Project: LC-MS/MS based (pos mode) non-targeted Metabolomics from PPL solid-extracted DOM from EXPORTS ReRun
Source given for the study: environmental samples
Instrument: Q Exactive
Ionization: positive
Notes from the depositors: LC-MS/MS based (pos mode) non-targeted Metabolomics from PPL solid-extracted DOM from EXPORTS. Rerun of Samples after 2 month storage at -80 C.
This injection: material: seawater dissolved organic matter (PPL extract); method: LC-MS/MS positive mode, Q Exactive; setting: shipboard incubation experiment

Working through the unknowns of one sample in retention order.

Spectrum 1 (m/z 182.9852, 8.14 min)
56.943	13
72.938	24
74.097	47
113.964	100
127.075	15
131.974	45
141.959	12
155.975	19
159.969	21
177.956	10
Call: Likely inorganic or metal-containing ion.

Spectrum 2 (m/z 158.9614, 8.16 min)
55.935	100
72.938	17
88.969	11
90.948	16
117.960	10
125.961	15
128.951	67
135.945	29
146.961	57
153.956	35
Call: Likely inorganic or metal-containing ion.

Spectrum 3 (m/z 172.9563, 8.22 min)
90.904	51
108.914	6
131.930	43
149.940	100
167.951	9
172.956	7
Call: Likely inorganic or metal-containing ion.

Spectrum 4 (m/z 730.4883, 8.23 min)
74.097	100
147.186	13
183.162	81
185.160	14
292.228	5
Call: Ranked ion formulas (unconfirmed): C42H68NO9+ 0.50. If right, neutral C42H67NO9, [M+H]+. Under C42H68NO9+: fragment formulas: 292.228 C18H30NO2+, 74.097 C4H12N+.

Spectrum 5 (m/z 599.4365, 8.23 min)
57.034	6	C3H5O+
59.050	100	C3H7O+
74.097	10
117.091	16	C6H13O2+
175.133	3
Call: Likely PPG (10), CC(O)COC(C)COC(C)COC(C)COC(C)COC(C)COC(C)COC(C)COC(C)COC(C)CO or a close isomer (C30H62O11, [M+H]+). Class: Organooxygen compounds.
Possible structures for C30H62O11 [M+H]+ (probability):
- PPG (10), CC(O)COC(C)COC(C)COC(C)COC(C)COC(C)COC(C)COC(C)COC(C)COC(C)CO, p=0.45
- CC(O)COC(C)COC(C)COC(C)COC(C)COCC(C)OCC(C)OCC(C)OCC(C)OCC(C)O, p=0.11
- something else, p=0.44

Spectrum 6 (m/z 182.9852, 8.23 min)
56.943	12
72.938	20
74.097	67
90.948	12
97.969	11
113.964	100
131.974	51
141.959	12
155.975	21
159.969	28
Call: Likely inorganic or metal-containing ion.

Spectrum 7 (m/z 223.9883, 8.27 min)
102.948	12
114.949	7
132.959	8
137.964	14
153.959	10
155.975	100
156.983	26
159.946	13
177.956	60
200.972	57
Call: Likely inorganic or metal-containing ion.

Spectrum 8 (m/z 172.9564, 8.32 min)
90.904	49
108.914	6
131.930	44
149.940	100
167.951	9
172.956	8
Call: Likely inorganic or metal-containing ion.

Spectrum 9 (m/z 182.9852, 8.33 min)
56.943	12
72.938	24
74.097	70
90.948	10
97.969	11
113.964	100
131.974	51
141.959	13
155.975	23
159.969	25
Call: Likely inorganic or metal-containing ion.

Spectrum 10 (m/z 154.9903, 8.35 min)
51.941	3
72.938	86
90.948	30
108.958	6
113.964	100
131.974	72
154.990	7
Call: Likely inorganic or metal-containing ion.

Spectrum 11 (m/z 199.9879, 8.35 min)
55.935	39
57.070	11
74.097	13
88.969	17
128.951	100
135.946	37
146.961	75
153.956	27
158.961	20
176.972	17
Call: Likely inorganic or metal-containing ion.

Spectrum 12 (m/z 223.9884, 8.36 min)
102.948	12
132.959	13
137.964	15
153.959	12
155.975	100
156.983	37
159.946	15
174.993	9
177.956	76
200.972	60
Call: Likely inorganic or metal-containing ion.

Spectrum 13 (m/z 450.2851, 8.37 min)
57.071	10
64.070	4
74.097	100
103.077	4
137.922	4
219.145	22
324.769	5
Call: Low-mass fragments fit 74.097 C4H12N+. Ranked ion formulas (unconfirmed): C25H40NO6+ 0.19.

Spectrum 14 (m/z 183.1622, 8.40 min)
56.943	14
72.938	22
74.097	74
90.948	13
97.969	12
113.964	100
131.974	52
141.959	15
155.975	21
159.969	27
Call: Low-mass fragments fit 74.097 C4H12N+.

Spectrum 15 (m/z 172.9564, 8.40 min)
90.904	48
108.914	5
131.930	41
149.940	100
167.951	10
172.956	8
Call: Likely inorganic or metal-containing ion.

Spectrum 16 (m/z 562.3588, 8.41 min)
57.071	13	C4H9+
74.097	100
87.045	25	C4H7O2+
89.060	6	C4H9O2+
103.039	46	C4H7O3+
121.065	6	C8H9O+
133.065	9	C9H9O+
147.081	9	C10H11O+
161.096	7	C11H13O+
231.176	7	C16H23O+
Call: Best ion formula, uncertain: C28H52NO10+.

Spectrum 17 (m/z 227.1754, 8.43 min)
55.055	6	C4H7+ loss of C8H16N2O2
57.071	3
83.086	5	C6H11+ loss of C6H12N2O2
96.081	3
100.112	100	C6H14N+ loss of C6H9NO2
209.095	3
209.165	19	C12H21N2O+ loss of H2O
219.873	4
219.897	4
227.175	23	C12H23N2O2+ (precursor)
Call: C12H23N2O2+; most likely C12H22N2O2 as [M+H]+. No structure assigned.
Possible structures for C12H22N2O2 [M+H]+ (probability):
- 1,8-diazacyclotetradecane-2,7-dione, O=C1CCCCC(=O)NCCCCCCN1, p=0.37
- something else, p=0.63

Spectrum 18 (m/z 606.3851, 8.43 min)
57.070	23	C4H9+
74.097	77
87.044	31	C4H7O2+
89.060	15	C4H9O2+
103.039	100	C4H7O3+
133.065	16	C9H9O+
133.086	11	C6H13O3+
147.080	14	C10H11O+
175.112	12	C12H15O+
219.968	15
Call: Best ion formula, uncertain: C30H56NO11+.

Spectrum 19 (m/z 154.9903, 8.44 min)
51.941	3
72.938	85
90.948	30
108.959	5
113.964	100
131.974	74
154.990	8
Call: Likely inorganic or metal-containing ion.

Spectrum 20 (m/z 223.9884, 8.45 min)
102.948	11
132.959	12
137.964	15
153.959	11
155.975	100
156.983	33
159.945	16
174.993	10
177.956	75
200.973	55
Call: Likely inorganic or metal-containing ion.

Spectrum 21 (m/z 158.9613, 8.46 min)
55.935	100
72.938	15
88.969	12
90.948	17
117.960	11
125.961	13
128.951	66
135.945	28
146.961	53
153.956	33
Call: Likely inorganic or metal-containing ion.

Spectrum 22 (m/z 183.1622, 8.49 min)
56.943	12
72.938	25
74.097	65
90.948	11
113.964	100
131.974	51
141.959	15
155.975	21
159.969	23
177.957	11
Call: Low-mass fragments fit 74.097 C4H12N+.

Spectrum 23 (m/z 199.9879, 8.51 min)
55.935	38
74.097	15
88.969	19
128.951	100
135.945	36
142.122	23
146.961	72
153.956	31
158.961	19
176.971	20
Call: Likely inorganic or metal-containing ion.

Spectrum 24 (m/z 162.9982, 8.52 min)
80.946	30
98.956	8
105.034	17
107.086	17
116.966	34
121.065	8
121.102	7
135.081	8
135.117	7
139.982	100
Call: Likely inorganic or metal-containing ion. A better scan would help confirm this.

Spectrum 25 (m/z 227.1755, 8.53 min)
55.055	7	C4H7+ loss of C8H16N2O2
83.086	8	C6H11+ loss of C6H12N2O2
100.112	100	C6H14N+ loss of C6H9NO2
209.165	19	C12H21N2O+ loss of H2O
223.910	3
227.175	22	C12H23N2O2+ (precursor)
Call: C12H23N2O2+; most likely C12H22N2O2 as [M+H]+. No structure assigned.
Possible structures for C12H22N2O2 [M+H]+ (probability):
- 1,8-diazacyclotetradecane-2,7-dione, O=C1CCCCC(=O)NCCCCCCN1, p=0.37
- something else, p=0.63

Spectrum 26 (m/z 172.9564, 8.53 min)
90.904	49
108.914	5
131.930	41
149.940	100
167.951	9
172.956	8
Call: Likely inorganic or metal-containing ion.

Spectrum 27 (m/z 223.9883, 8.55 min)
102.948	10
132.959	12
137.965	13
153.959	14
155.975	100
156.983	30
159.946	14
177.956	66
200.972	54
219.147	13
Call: Likely inorganic or metal-containing ion.

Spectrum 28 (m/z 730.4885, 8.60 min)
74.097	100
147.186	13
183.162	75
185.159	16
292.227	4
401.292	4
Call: Ranked ion formulas (unconfirmed): C42H68NO9+ 0.72. If right, neutral C42H67NO9, [M+H]+. Under C42H68NO9+: fragment formulas: 292.227 C18H30NO2+, 74.097 C4H12N+.

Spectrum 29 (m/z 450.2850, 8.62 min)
56.029	5
57.071	11	C4H9+
74.097	100	C4H12N+
127.862	5
129.840	6
218.227	21
218.254	14
261.871	6
367.328	5
Call: Best ion formula, uncertain: C25H40NO6+. A better scan would help confirm this.

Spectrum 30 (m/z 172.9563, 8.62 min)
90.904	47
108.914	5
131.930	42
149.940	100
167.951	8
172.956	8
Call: Likely inorganic or metal-containing ion.

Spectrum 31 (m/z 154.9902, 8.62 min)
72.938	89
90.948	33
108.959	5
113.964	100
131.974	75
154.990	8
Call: Likely inorganic or metal-containing ion.

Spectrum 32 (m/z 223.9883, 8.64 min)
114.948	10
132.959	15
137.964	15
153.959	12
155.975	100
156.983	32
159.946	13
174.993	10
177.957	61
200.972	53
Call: Likely inorganic or metal-containing ion.

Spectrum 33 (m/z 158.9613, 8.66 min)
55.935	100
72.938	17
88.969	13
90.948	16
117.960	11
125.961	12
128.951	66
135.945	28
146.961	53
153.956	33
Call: Likely inorganic or metal-containing ion.

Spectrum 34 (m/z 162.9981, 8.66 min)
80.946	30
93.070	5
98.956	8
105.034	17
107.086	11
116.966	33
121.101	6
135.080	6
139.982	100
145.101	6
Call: Likely inorganic or metal-containing ion. A better scan would help confirm this.
